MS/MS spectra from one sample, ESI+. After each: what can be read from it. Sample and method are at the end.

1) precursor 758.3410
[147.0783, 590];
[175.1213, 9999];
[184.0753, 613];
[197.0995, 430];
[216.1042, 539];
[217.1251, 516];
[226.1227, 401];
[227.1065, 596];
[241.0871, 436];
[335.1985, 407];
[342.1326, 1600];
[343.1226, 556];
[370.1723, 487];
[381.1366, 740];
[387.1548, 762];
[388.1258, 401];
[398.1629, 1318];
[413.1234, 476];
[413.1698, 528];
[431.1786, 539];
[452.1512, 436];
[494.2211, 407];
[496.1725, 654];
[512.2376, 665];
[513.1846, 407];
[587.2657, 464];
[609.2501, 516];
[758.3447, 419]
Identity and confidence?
Candidate ion formulas, none certain: C39H52NO14+ (96% of fragment height). Elutes at 197 s.

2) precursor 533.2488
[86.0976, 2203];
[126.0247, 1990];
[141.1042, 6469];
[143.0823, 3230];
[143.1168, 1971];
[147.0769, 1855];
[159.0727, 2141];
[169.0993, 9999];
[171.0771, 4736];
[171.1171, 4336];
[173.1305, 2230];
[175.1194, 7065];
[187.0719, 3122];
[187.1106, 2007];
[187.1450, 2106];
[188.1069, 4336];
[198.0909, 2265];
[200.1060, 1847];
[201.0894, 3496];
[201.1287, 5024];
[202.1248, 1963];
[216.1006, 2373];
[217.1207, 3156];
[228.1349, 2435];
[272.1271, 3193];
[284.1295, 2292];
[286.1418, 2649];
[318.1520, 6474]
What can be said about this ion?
Fragments with one fitting formula: 86.0976 C5H12N+. Elutes at 213 s.

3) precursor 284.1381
[83.0624, 1124] "C4H7N2+";
[93.0477, 2063];
[110.0736, 9999];
[111.0754, 417]
Annotation?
Best ion formula, uncertain: C11H18N5O4+. Another ion of the same compound would help confirm this. Elutes at 214 s.

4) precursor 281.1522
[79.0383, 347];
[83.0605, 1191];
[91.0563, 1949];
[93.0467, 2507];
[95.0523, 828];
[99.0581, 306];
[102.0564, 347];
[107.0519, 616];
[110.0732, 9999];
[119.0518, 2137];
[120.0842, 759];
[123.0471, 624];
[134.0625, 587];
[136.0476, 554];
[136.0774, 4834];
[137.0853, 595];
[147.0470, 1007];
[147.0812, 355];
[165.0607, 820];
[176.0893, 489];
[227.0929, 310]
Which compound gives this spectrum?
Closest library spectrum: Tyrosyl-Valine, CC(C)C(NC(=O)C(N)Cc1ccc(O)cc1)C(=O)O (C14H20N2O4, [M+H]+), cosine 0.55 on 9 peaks; too weak to name it. Candidate ion formulas, none certain: C11H25N2O4S+ (93% of fragment height). Elutes at 214 s.

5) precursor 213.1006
[81.0458, 658] "C4H5N2+";
[82.0456, 394];
[83.0610, 1988] "C4H7N2+";
[93.0444, 1699] "C5H5N2+";
[95.0623, 2147] "C5H7N2+";
[106.0715, 339];
[107.9089, 354];
[110.0743, 9999];
[111.0274, 334];
[111.0564, 324];
[111.0784, 1131];
[120.0447, 324];
[135.1011, 379];
[141.0698, 364];
[178.0663, 334]
What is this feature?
Tentatively Histidylglycine, NC(Cc1c[nH]cn1)C(=O)NCC(=O)O or a related isomer (C8H12N4O3, [M+H]+). Class: Carboxylic acids and derivatives. Elutes at 214 s.
Possible structures for C8H12N4O3 [M+H]+ (probability): Histidylglycine, NC(Cc1c[nH]cn1)C(=O)NCC(=O)O: 0.67; other: 0.33

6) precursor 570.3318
[155.0798, 452];
[155.1211, 486];
[157.0990, 580] "C7H13N2O2+";
[169.1333, 416] "C9H17N2O+";
[183.1154, 1308];
[186.0876, 1593] "C7H12N3O3+";
[187.1065, 381];
[197.1304, 310];
[212.1057, 341];
[215.1410, 9999] "C10H19N2O3+";
[216.1456, 748];
[226.1222, 344];
[228.1370, 681];
[229.1327, 1575];
[240.1390, 422] "C16H18NO+";
[254.1491, 889];
[257.1254, 1931];
[257.1645, 407];
[258.1327, 424];
[285.1570, 745];
[311.1752, 375];
[328.2029, 1588];
[356.2000, 879];
[570.3356, 346]
Identity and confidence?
C25H44N7O8+; most likely C25H43N7O8 as [M+H]+. No structure assigned. Elutes at 215 s.

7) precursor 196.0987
[76.0204, 388];
[81.0488, 596];
[89.0415, 821];
[91.0561, 9999] "C7H7+";
[92.0598, 1114];
[94.0379, 382];
[98.0300, 371];
[105.0326, 518] "C7H5O+";
[106.0423, 349];
[107.0504, 4245] "C7H7O+";
[108.0570, 821];
[109.0666, 1249] "C7H9O+";
[110.0752, 658];
[111.0425, 360];
[115.0501, 360];
[117.0636, 495];
[118.0666, 726] "C8H8N+";
[119.0520, 3696];
[120.0527, 382];
[121.0313, 2976];
[122.0382, 1029];
[134.0364, 478];
[134.0604, 596] "C8H8NO+";
[136.0777, 1816] "C8H10NO+";
[137.0603, 4970] "C8H9O2+";
[138.0622, 815];
[176.0982, 354];
[184.1037, 377]
Identity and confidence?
Likely Tyrosine methyl ester, COC(=O)C(N)Cc1ccc(O)cc1 or a close isomer (C10H13NO3, [M+H]+). Class: Carboxylic acids and derivatives. Elutes at 216 s.
Possible structures for C10H13NO3 [M+H]+ (probability): Tyrosine methyl ester, COC(=O)C(N)Cc1ccc(O)cc1: 0.29; other: 0.71

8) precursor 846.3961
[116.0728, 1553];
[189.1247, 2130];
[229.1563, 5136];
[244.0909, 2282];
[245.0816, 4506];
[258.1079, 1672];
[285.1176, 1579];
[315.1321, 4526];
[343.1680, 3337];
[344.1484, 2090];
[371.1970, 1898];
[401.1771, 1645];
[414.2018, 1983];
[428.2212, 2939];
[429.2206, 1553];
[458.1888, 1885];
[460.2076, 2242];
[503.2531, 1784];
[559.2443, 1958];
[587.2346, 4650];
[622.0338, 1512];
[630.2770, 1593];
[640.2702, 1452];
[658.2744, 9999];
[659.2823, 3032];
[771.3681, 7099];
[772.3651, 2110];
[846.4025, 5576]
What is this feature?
Losses from the precursor: C2H5NO2 to 771.3681. Fragments with one fitting formula: 116.0728 C5H10NO2+. Elutes at 218 s.

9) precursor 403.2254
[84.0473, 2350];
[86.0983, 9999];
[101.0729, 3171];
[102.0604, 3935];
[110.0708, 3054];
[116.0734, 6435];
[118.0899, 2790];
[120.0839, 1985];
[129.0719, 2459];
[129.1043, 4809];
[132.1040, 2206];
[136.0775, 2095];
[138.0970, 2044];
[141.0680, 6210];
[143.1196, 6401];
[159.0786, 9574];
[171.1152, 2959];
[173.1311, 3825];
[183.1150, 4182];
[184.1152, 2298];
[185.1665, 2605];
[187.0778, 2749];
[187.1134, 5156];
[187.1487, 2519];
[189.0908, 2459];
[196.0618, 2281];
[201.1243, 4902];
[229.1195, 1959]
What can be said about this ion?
Fragments with one fitting formula: 132.1040 C6H14NO2+, 101.0729 C4H9N2O+, 86.0983 C5H12N+. Elutes at 219 s.

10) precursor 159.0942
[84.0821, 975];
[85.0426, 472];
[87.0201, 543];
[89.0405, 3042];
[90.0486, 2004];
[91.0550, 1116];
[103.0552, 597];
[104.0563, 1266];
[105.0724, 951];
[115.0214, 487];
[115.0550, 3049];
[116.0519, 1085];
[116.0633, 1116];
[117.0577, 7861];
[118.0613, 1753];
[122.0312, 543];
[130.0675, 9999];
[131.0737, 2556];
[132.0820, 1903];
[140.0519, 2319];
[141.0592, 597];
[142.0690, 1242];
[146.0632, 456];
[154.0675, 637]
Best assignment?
Losses from the precursor: NH3 to 142.0690. Elutes at 224 s.

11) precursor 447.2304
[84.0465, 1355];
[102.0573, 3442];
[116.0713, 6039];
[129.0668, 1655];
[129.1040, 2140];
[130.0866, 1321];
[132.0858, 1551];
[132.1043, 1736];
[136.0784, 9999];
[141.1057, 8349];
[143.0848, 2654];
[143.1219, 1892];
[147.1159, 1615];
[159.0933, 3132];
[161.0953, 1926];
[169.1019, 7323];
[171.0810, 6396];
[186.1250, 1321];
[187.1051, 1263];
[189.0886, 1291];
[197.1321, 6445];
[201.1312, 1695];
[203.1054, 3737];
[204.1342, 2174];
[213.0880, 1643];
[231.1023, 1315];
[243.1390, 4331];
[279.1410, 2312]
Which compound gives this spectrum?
Fragments with one fitting formula: 132.1043 C6H14NO2+, 116.0713 C5H10NO2+, 84.0465 C4H6NO+. Elutes at 224 s.

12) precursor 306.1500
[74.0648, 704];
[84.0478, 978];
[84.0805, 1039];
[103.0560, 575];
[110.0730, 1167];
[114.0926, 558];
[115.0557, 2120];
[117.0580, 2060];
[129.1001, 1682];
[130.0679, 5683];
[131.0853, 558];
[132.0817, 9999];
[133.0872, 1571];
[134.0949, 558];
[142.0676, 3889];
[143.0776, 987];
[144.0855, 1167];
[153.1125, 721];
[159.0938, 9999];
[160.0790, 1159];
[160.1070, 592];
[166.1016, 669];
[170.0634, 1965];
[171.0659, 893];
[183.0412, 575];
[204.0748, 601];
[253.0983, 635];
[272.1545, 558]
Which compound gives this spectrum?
Fragments with one fitting formula: 160.1070 C6H14N3O2+, 84.0805 C5H10N+. Elutes at 224 s.

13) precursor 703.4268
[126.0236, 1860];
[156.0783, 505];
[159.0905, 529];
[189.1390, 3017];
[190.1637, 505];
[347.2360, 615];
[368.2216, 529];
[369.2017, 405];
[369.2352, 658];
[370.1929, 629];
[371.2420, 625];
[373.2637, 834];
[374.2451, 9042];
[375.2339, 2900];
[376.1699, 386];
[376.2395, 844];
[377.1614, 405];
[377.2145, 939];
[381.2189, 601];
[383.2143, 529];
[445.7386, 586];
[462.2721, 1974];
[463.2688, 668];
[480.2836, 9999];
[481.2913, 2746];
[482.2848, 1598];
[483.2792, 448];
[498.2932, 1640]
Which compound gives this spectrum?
Not annotated. Elutes at 242 s.

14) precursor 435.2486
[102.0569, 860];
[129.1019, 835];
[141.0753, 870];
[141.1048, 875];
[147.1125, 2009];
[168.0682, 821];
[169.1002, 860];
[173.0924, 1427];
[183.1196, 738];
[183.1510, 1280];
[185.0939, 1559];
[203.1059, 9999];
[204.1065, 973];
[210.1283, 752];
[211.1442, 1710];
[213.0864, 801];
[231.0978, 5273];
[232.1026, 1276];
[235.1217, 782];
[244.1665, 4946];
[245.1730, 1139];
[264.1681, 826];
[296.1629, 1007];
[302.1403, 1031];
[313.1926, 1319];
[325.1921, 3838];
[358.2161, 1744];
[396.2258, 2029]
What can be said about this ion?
Candidate ion formulas, none certain: C23H35N2O6+ (90% of fragment height). Fragments with one fitting formula: 102.0569 C4H8NO2+. Elutes at 243 s.

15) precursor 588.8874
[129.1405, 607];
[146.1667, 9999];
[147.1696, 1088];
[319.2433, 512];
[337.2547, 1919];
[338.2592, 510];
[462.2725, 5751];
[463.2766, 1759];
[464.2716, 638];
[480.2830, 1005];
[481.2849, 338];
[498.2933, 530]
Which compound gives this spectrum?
Fragments with one fitting formula: 146.1667 C7H20N3+, 129.1405 C7H17N2+. Elutes at 255 s.

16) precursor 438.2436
[84.0781, 435];
[103.0552, 720] "C8H7+";
[110.0735, 738];
[119.0483, 1805];
[129.1027, 890] "C6H13N2O+";
[147.0461, 9999] "C9H7O2+ coumaroyl acylium";
[147.1156, 417] "C11H15+";
[148.0504, 1787];
[155.0826, 493] "C7H11N2O2+";
[167.1201, 726] "C9H15N2O+";
[170.0920, 410] "C7H12N3O2+";
[175.1217, 423];
[183.1248, 423];
[189.1119, 518] "C9H17O4+";
[201.0609, 493];
[203.1213, 1648];
[204.1050, 8183] "C12H14NO2+";
[205.1091, 940];
[218.1220, 461];
[223.0998, 442];
[229.1624, 631] "C16H21O+";
[275.1785, 1142];
[276.0579, 493];
[283.1328, 575] "C18H19O3+";
[292.2057, 776];
[293.2074, 650];
[352.2301, 461] "C23H30NO2+";
[360.1890, 448]
Which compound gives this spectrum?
Likely Dicoumaroyl Spermidine, O=C(C=Cc1ccc(O)cc1)NCCCCNCCCNC(=O)C=Cc1ccc(O)cc1 (C25H31N3O4, [M+H]+). Elutes at 256 s.
Possible structures for C25H31N3O4 [M+H]+ (probability): Dicoumaroyl Spermidine, O=C(C=Cc1ccc(O)cc1)NCCCCNCCCNC(=O)C=Cc1ccc(O)cc1: 0.74; O=C1CC(c2ccc(O)cc2)NCCCN(C(=O)C=Cc2ccc(O)cc2)CCCCN1: 0.07; other: 0.19

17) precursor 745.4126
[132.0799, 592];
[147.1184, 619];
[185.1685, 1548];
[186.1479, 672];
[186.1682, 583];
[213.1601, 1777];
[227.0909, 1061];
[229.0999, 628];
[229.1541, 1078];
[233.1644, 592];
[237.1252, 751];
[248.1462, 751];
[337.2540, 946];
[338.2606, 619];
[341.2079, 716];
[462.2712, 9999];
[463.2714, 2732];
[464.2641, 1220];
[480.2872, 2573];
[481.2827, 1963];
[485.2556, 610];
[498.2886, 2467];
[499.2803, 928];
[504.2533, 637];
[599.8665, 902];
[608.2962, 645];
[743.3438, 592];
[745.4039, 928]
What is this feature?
No annotation. Elutes at 273 s.

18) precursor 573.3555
[126.0237, 3510] "C2H8NO3S+";
[159.1183, 2668] "C12H15+";
[161.1336, 2893] "C12H17+";
[163.1124, 2008] "C11H15O+";
[173.1313, 2661] "C13H17+";
[187.1485, 2644] "C14H19+";
[199.1472, 4506];
[211.1501, 3227];
[225.1656, 2112];
[227.1813, 1965];
[241.1943, 2917];
[251.1776, 3159];
[253.1953, 7441] "C19H25+";
[254.2020, 2189];
[267.2104, 3759];
[269.1900, 8764];
[349.2921, 3200];
[359.2774, 3073];
[365.2809, 2386];
[367.3039, 5956];
[377.2845, 9091];
[378.2871, 3947];
[395.2936, 9491];
[396.2959, 3217];
[502.2969, 9999] "C29H44NO4S+";
[503.2927, 3820] "C28H43N2O4S+";
[520.3108, 8110] "C29H46NO5S+";
[521.3174, 3193]
Which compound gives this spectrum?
Best ion formula, uncertain: C29H53N2O7S+. Another ion of the same compound would help confirm this. Elutes at 286 s.

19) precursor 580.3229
[120.0817, 994] "C8H10N+";
[148.0036, 9999];
[149.9945, 733];
[159.0889, 795];
[200.1375, 767];
[213.0881, 677] "C12H14NaO2+";
[213.1647, 1055];
[253.1944, 1033];
[256.1100, 628];
[393.3167, 628];
[416.1827, 628];
[416.2980, 778];
[418.3058, 605];
[419.2920, 1000];
[504.3115, 911];
[524.2853, 2461];
[525.2758, 2134];
[526.2946, 2306];
[527.3036, 1378];
[542.2919, 5087];
[543.2986, 2317];
[544.3132, 3071];
[545.3000, 1600];
[560.2993, 1783];
[561.3038, 1089];
[562.3096, 1155];
[578.3044, 1378];
[580.3302, 839] "precursor"
Annotation?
C29H51NNaO7S+; most likely C29H51NO7S as [M+Na]+. No structure assigned. Class: Steroids and steroid derivatives. This scan alone may not settle the call. Elutes at 288 s.
Possible structures for C29H51NO7S [M+Na]+ (probability): CC(CCCC(C)C1CCC2C3C(O)CC4CC(O)CCC4(C)C3CC(O)C12C)C(=O)NCCS(=O)(=O)O: 0.07; CC(CCCC(C)C1CCC2C3C(O)CC4CC(O)CC(O)C4(C)C3CCC12C)C(=O)NCCS(=O)(=O)O: 0.04; other: 0.89

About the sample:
Species: Mus musculus
MS platform: maXis
Sample metadata: background: antibiotic treated (ampicillin, vancomycin, neomycin, metronidazole); material: jejunum; method: C18 reverse phase, ESI positive, maXis Impact HD; treatment: gavage of Taurocholic acid; extract: methanol-water (7:3); health: healthy
Data set: Antibiotic Mice All Tissue
Accession: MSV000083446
